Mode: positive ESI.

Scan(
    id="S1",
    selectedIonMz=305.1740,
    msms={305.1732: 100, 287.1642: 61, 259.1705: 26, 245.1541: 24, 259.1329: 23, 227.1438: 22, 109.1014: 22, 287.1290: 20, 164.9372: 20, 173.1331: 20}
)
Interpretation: Mass differences fit H2O to 287.1642, C2H6O to 259.1329, C2H4O2 to 245.1541. Formula candidates: C18H25O4+, score 0.89. Under C18H25O4+: peaks explained: 287.1642 C18H23O3+, 259.1705 C17H23O2+, 259.1329 C16H19O3+, 245.1541 C16H21O2+, 227.1438 C16H19O+, 173.1331 C13H17+, 109.1014 C8H13+. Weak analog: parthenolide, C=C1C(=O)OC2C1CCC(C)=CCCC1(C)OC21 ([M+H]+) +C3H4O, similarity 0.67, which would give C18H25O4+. Observed at 398 s.

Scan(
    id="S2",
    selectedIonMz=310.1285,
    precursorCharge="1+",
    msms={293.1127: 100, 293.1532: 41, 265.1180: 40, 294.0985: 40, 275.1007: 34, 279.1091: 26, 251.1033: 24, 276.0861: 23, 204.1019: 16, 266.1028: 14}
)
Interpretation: Unknown. Observed at 122 s.

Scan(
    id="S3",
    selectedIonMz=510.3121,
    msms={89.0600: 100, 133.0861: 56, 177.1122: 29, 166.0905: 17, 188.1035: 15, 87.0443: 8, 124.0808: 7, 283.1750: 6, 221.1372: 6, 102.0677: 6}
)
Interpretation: Fragments with one fitting formula: 133.0861 C6H13O3+, 89.0600 C4H9O2+, 87.0443 C4H7O2+. Observed at 375 s.

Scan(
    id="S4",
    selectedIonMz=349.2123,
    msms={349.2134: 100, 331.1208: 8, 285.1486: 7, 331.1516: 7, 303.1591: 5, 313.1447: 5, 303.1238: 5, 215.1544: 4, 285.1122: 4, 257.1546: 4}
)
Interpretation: Probably not a sample metabolite as such: calcium adduct ion, CaC13H33N4O4+. Confidence 0.56. Observed at 297 s.

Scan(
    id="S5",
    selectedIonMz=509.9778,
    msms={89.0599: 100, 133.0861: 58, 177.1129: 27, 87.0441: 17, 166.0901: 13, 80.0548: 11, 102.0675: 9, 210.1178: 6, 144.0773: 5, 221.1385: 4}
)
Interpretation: Fragments with one fitting formula: 144.0773 C5H10N3O2+, 133.0861 C6H13O3+, 89.0599 C4H9O2+, 87.0441 C4H7O2+. Observed at 374 s.

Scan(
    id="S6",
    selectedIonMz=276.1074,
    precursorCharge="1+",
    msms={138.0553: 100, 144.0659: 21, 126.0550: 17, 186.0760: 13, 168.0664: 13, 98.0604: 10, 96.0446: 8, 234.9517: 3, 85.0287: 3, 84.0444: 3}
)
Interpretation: [M+H-H2O]+ of C11H19NO8, probably N-Acetylmuramic Acid, CC(=O)NC1C(O)OC(CO)C(O)C1OC(C)C(=O)O. Likely class: Organooxygen compounds. Confidence 0.77. Observed at 91 s.
Peak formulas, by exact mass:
- 186.0760: C8H12NO4+ (loss of C3H6O3)
- 168.0664: C8H10NO3+
- 144.0659: C6H10NO3+
- 138.0553: C7H8NO2+
- 126.0550: C6H8NO2+
- 98.0604: C5H8NO+
- 96.0446: C5H6NO+
Ranked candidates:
- N-Acetylmuramic Acid, CC(=O)NC1C(O)OC(CO)C(O)C1OC(C)C(=O)O as [M+H-H2O]+, p=77%
- CC(O)=NC1C2OCC(O2)C(O)C1OC(C)C(=O)O as [M+H]+, p=13%
- none of these, p=10%

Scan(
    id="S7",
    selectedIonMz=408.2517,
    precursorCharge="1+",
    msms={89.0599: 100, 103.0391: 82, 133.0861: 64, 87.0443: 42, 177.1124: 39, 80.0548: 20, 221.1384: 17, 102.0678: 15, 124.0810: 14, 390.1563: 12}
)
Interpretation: Fragments with one fitting formula: 133.0861 C6H13O3+, 103.0391 C4H7O3+, 89.0599 C4H9O2+, 87.0443 C4H7O2+. Formula candidates: C19H39NO6P+, score 0.15. Observed at 313 s.

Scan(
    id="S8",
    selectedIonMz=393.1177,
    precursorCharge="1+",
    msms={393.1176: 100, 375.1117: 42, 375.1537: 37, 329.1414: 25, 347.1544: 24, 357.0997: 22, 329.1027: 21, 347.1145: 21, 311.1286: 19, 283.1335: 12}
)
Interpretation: Best ion formula, uncertain: C19H21O9+. This ion alone may not settle the call. Observed at 222 s.

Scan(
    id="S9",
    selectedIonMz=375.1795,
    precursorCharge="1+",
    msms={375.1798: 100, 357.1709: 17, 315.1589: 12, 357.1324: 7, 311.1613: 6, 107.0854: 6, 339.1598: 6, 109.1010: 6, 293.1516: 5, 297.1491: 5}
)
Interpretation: Best ion formula, uncertain: C21H27O6+. This scan alone may not settle the call. Confidence 0.89. Observed at 394 s.
Peak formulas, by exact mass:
- 375.1798: C21H27O6+ precursor
- 357.1709: C21H25O5+ (loss of H2O)
- 339.1598: C21H23O4+ (loss of 2 H2O)
- 315.1589: C19H23O4+ (loss of C2H4O2)
- 297.1491: C19H21O3+ (loss of C2H6O3)
- 109.1010: C8H13+
- 107.0854: C8H11+
Ranked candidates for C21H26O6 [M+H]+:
- CC12OCC3OC(=O)C4CC=C5CC(O)CCC5(C)C4CC=C(C(=O)O1)C32, p=26%
- CC12OC=C3CCC4C(CC=C5CC(O)C(=O)CC54C)C(=O)OC(CO1)C32 (in silico), p=3%
- CC12CC(C=O)C(=O)C=C1CCC1C2C(=O)CC2(C)C1CCC2(O)C(=O)O, p=3%
- none of these, p=68%

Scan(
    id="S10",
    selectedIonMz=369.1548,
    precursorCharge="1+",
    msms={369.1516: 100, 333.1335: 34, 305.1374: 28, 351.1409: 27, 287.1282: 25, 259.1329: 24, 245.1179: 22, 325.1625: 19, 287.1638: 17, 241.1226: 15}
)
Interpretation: Mass differences fit 2 H2O to 333.1335. Observed at 328 s.

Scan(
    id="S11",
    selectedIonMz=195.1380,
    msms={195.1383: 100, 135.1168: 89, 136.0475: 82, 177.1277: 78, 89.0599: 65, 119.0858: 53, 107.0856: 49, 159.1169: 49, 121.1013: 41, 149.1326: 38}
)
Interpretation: Likely formula C12H18O2 ([M+H]+, ion C12H19O2+). Confidence 0.87. Observed at 401 s.
Peak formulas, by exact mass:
- 195.1383: C12H19O2+ precursor
- 177.1277: C12H17O+ (loss of H2O)
- 159.1169: C12H15+ (loss of 2 H2O)
- 149.1326: C11H17+ (loss of CH2O2)
- 135.1168: C10H15+ (loss of C2H4O2)
- 121.1013: C9H13+ (loss of C3H6O2)
- 119.0858: C9H11+ (loss of C3H8O2)
- 107.0856: C8H11+ (loss of C4H8O2)

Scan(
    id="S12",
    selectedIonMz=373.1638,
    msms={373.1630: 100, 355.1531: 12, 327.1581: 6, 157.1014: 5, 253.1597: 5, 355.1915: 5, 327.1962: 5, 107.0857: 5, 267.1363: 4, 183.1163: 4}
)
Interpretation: Mass differences fit H2O to 355.1531, CH2O2 to 327.1581. Fragments with one fitting formula: 157.1014 C12H13+, 107.0857 C8H11+. Formula candidates: C20H22N4NaO2+, score 0.08. Observed at 409 s.

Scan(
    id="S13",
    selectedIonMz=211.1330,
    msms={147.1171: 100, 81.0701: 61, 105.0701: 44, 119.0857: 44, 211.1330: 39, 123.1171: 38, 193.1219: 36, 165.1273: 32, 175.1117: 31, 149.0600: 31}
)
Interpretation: A weak lead: FA 12:2;O2, C12H20O4, [M+H-H2O]+. Confidence 0.56. Observed at 420 s.
Peak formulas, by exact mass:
- 211.1330: C12H19O3+ precursor
- 193.1219: C12H17O2+ (loss of H2O)
- 175.1117: C12H15O+ (loss of 2 H2O)
- 165.1273: C11H17O+ (loss of CH2O2)
- 149.0600: C9H9O2+ (loss of C3H10O)
- 147.1171: C11H15+ (loss of CH2O2 + H2O)
- 123.1171: C9H15+ (loss of C3H4O3)
- 119.0857: C9H11+ (loss of C3H8O3)
- 105.0701: C8H9+
- 81.0701: C6H9+

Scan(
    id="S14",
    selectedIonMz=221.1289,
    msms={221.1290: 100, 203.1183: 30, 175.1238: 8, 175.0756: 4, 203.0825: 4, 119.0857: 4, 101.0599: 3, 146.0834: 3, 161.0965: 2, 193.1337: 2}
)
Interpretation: Composition C12H17N2O2+; not identified further. This scan alone may not settle the call. Confidence 0.96. Observed at 151 s.
Peak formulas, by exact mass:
- 221.1290: C12H17N2O2+ precursor
- 203.1183: C12H15N2O+ (loss of H2O)
- 193.1337: C11H17N2O+ (loss of CO)
- 175.1238: C11H15N2+ (loss of CH2O2)
- 175.0756: C11H11O2+ (loss of CH6N2)
- 161.0965: C11H13O+ (loss of CH4N2O)
- 146.0834: C9H10N2+•
- 119.0857: C9H11+
- 101.0599: C5H9O2+

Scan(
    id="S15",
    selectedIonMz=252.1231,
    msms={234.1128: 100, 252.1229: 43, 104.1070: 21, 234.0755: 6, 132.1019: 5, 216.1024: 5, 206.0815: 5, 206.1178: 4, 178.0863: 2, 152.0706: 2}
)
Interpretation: Likely formula C13H17NO4 ([M+H]+, ion C13H18NO4+). This scan alone may not settle the call. Confidence 0.87. Observed at 132 s.
Peak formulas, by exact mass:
- 252.1229: C13H18NO4+ precursor
- 234.1128: C13H16NO3+ (loss of H2O)
- 216.1024: C13H14NO2+ (loss of 2 H2O)
- 206.0815: C11H12NO3+ (loss of C2H6O)
- 132.1019: C6H14NO2+
- 104.1070: C5H14NO+

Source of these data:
Source given for the study: environmental samples
MS platform: Q-Exactive
Preparation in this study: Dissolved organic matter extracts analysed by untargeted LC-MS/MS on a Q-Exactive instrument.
Sample metadata: material: seawater dissolved organic matter extract; method: Q-Exactive LC-MS/MS
Data set: DOM Scripps Pier - 02162016
Tags: dissolved organic matter, metabolomics, non-targted LC-MS/MS
Repository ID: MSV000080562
